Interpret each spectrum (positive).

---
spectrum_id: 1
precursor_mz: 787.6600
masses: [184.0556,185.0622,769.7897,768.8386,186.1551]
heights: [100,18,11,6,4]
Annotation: Tentative composition C45H90N2O6P+. What was isolated is the M+2 isotope of that ion. tR 22.0 min.

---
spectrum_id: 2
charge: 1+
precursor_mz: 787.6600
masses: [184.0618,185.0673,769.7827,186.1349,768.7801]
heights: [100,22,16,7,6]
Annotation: Tentatively the lipid SM 40:2;O2 (C45H89N2O6P, [M+H]+). What was isolated is the M+2 isotope of that ion. tR 22.3 min.

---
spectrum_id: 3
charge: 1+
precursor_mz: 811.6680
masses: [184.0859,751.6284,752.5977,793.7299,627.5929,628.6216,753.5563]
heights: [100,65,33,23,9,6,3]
assignment: [null,"C45H86NO5P+•","C44H83NO6P+ (C3H9N lost)",null,null,null,null]
Annotation: Probably SM 42:3;O2, C47H91N2O6P, as [M+H]+. A better scan would help confirm this. tR 22.1 min.

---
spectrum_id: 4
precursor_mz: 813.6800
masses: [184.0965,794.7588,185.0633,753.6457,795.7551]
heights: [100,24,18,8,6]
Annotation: Tentative composition C47H92N2O6P+. What was isolated is the M+2 isotope of that ion. tR 22.1 min.

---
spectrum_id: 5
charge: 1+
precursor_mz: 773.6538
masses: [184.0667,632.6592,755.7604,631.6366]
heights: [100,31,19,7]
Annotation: Tentative composition C44H90N2O6P+. Some main peaks are unassigned, so the spectrum may be mixed. tR 22.4 min.

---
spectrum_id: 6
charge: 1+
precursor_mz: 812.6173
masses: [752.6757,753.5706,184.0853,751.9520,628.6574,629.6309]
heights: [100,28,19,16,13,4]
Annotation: Tentative composition C46H87NO8P+. A better scan would help confirm this. Some main peaks are unassigned, so the spectrum may be mixed. tR 21.9 min.

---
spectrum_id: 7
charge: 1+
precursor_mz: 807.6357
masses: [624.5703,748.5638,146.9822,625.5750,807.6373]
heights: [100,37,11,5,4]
assignment: [null,"C42H80NNaO6P+ (C3H9N lost)","C2H5NaO4P+",null,"precursor"]
Annotation: Tentatively the lipid SM 40:2;O2 (C45H89N2O6P, [M+Na]+). tR 22.2 min.

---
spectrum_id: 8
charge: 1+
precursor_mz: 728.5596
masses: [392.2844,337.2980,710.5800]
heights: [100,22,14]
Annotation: Probably PE 36:1, C41H80NO8P, as [M+H-H2O]+. tR 22.0 min.

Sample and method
Instrument: LTQ Velos ETD
Method: LC-MS/MS lipidomics, positive mode
Run type: pooled QC
Dataset: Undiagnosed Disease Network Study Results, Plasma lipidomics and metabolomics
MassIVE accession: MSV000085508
